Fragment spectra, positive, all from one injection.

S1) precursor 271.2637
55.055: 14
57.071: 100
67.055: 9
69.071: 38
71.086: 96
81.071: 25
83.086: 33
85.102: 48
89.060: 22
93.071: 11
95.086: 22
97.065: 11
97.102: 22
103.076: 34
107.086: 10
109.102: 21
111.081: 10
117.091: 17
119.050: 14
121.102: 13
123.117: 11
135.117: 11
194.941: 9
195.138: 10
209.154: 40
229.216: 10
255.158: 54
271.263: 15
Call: Small ions: 117.091 C6H13O2+, 103.076 C5H11O2+, 97.102 C7H13+, 89.060 C4H9O2+, 85.102 C6H13+, 83.086 C6H11+, 71.086 C5H11+, 69.071 C5H9+, 67.055 C5H7+. No formula scored well. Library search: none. Retention 10.7 min.

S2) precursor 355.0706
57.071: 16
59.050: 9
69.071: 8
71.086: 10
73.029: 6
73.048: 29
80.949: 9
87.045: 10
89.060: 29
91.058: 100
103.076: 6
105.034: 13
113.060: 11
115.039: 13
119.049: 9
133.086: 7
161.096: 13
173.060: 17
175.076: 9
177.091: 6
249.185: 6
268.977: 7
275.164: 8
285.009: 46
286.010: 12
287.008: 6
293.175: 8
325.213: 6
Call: Small ions: 115.039 C5H7O3+, 113.060 C6H9O2+, 103.076 C5H11O2+, 89.060 C4H9O2+, 87.045 C4H7O2+, 73.029 C3H5O2+, 71.086 C5H11+, 69.071 C5H9+, 59.050 C3H7O+. No formula scored well. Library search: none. Retention 10.7 min.

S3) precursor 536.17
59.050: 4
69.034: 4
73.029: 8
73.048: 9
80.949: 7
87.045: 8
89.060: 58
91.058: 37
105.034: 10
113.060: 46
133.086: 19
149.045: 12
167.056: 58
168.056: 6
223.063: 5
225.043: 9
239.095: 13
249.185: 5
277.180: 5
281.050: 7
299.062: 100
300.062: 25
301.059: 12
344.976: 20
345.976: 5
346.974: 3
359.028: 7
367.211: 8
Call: Likely siloxane background ion. This scan alone may not settle the call. Retention 10.7 min.

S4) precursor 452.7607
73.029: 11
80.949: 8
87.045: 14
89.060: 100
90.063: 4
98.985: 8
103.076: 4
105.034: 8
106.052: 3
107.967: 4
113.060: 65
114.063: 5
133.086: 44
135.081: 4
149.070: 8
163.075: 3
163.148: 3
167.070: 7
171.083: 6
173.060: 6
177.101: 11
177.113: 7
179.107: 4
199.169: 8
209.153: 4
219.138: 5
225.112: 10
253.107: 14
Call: Small ions: 113.060 C6H9O2+, 89.060 C4H9O2+, 87.045 C4H7O2+, 73.029 C3H5O2+. No formula scored well. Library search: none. Retention 10.7 min.

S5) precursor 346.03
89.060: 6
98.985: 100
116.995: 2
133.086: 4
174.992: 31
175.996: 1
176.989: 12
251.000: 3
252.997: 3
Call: Small ions: 89.060 C4H9O2+. No formula scored well. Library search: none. Retention 10.7 min.

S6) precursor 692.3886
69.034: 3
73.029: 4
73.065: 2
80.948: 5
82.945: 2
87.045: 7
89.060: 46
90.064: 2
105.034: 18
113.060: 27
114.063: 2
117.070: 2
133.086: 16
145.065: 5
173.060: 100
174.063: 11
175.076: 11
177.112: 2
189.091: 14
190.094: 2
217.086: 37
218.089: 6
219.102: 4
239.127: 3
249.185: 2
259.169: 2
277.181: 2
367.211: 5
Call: Small ions: 113.060 C6H9O2+, 89.060 C4H9O2+, 87.045 C4H7O2+. No formula scored well. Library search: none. Retention 10.8 min.

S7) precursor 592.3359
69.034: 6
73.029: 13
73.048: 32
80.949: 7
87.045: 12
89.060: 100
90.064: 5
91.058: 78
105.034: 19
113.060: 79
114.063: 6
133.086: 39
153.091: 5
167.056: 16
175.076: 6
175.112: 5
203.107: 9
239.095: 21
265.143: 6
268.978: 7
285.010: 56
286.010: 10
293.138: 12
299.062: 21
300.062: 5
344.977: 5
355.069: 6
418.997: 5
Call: Small ions: 113.060 C6H9O2+, 89.060 C4H9O2+, 87.045 C4H7O2+, 73.029 C3H5O2+, 69.034 C4H5O+. No formula scored well. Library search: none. Retention 10.8 min.

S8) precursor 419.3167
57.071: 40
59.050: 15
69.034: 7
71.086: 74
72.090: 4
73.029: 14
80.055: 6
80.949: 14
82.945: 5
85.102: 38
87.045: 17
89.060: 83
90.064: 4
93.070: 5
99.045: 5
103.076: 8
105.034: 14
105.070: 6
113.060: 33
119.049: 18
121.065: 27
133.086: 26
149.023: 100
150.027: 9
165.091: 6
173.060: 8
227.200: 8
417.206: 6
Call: Small ions: 121.065 C8H9O+, 113.060 C6H9O2+, 105.070 C8H9+, 103.076 C5H11O2+, 93.070 C7H9+, 89.060 C4H9O2+, 87.045 C4H7O2+, 85.102 C6H13+, 73.029 C3H5O2+, 71.086 C5H11+, 69.034 C4H5O+, 59.050 C3H7O+. No formula scored well. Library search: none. Retention 10.8 min.

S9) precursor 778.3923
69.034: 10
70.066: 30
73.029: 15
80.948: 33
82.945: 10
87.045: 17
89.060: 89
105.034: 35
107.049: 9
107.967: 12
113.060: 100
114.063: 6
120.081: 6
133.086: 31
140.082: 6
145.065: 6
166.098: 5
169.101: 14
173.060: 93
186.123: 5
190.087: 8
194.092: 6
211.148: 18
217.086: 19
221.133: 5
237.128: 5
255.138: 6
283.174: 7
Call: Small ions: 120.081 C8H10N+, 113.060 C6H9O2+, 107.049 C7H7O+, 89.060 C4H9O2+, 87.045 C4H7O2+, 73.029 C3H5O2+, 70.066 C4H8N+, 69.034 C4H5O+. No formula scored well. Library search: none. Retention 10.8 min.

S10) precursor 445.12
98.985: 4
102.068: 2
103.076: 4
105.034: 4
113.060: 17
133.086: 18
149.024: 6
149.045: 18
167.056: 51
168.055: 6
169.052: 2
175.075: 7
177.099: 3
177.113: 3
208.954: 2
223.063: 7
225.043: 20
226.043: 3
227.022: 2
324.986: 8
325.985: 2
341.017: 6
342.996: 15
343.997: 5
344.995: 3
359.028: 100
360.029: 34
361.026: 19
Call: Likely siloxane background ion. Retention 10.8 min.

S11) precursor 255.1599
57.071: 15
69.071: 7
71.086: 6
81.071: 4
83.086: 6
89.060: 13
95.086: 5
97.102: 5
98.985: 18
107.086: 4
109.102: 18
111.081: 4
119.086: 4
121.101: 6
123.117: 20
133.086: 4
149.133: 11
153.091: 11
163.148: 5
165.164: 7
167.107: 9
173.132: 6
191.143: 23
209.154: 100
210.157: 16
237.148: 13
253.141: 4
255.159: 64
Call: Small ions: 149.133 C11H17+, 123.117 C9H15+, 121.101 C9H13+, 109.102 C8H13+, 97.102 C7H13+, 89.060 C4H9O2+, 83.086 C6H11+, 71.086 C5H11+, 69.071 C5H9+. No formula scored well. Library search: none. Retention 10.8 min.

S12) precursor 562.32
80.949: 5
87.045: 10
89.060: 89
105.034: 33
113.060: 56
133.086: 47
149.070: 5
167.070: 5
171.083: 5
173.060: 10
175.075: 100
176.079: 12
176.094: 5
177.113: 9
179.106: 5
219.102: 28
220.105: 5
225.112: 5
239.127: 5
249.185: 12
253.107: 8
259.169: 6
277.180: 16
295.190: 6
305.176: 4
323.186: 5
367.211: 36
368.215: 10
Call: Small ions: 113.060 C6H9O2+, 89.060 C4H9O2+, 87.045 C4H7O2+. No formula scored well. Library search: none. Retention 10.8 min.

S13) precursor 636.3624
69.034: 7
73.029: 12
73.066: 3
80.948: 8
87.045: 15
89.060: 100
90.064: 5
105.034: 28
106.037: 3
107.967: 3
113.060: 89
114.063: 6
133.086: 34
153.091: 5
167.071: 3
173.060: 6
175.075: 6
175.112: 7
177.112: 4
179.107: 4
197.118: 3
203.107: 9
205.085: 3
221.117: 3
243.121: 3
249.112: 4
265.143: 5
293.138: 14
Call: Small ions: 113.060 C6H9O2+, 89.060 C4H9O2+, 87.045 C4H7O2+, 73.029 C3H5O2+, 69.034 C4H5O+. No formula scored well. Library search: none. Retention 10.8 min.

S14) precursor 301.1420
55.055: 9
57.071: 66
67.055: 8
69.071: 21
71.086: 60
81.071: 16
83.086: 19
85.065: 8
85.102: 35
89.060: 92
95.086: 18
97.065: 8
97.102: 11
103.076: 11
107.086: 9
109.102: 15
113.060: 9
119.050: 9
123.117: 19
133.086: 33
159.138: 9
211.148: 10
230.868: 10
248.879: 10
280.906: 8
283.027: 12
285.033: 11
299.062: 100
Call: Small ions: 123.117 C9H15+, 113.060 C6H9O2+, 109.102 C8H13+, 107.086 C8H11+, 103.076 C5H11O2+, 97.102 C7H13+, 97.065 C6H9O+, 95.086 C7H11+, 89.060 C4H9O2+, 85.102 C6H13+, 85.065 C5H9O+, 83.086 C6H11+, 81.071 C6H9+, 71.086 C5H11+, 69.071 C5H9+, 67.055 C5H7+. No formula scored well. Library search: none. Retention 10.8 min.

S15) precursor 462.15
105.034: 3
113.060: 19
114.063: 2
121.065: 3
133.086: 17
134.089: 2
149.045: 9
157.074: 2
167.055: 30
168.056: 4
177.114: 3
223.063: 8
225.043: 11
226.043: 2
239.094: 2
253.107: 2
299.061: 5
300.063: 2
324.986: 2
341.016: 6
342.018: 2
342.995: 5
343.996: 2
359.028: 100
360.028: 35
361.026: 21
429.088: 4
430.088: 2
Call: Likely siloxane background ion. Retention 10.8 min.

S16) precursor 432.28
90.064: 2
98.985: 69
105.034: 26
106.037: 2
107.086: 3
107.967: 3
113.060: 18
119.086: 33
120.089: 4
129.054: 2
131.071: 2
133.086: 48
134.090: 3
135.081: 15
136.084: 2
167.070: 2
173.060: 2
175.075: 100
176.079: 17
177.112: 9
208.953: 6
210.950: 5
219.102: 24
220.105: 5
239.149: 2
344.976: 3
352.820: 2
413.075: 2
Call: Small ions: 119.086 C9H11+, 113.060 C6H9O2+. No formula scored well. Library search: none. Retention 10.8 min.

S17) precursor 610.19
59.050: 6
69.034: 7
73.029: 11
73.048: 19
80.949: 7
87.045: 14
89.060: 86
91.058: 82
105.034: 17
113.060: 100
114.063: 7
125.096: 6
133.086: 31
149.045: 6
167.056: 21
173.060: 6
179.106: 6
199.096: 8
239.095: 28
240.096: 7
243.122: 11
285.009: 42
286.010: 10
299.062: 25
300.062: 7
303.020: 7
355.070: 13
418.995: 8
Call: Small ions: 125.096 C8H13O+, 113.060 C6H9O2+, 89.060 C4H9O2+, 87.045 C4H7O2+, 73.029 C3H5O2+, 69.034 C4H5O+, 59.050 C3H7O+. No formula scored well. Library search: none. Retention 10.8 min.

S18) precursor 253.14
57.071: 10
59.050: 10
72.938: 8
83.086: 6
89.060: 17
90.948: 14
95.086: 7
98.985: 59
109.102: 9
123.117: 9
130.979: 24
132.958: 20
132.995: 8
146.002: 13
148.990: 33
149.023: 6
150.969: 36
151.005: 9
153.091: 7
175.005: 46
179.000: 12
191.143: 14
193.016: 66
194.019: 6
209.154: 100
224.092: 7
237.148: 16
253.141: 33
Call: Small ions: 123.117 C9H15+, 109.102 C8H13+, 95.086 C7H11+, 89.060 C4H9O2+, 83.086 C6H11+, 59.050 C3H7O+, 57.071 C4H9+. No formula scored well. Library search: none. Retention 10.8 min.

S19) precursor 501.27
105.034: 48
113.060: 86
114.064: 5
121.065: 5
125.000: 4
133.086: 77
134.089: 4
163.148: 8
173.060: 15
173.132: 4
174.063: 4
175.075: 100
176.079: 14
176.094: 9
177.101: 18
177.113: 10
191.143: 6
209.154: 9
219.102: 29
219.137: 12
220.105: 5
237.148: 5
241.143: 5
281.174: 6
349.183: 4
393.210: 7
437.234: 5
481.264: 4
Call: Small ions: 121.065 C8H9O+, 113.060 C6H9O2+. No formula scored well. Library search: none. Retention 10.8 min.

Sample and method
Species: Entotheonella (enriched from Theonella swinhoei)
Instrument: Q Exactive
Project: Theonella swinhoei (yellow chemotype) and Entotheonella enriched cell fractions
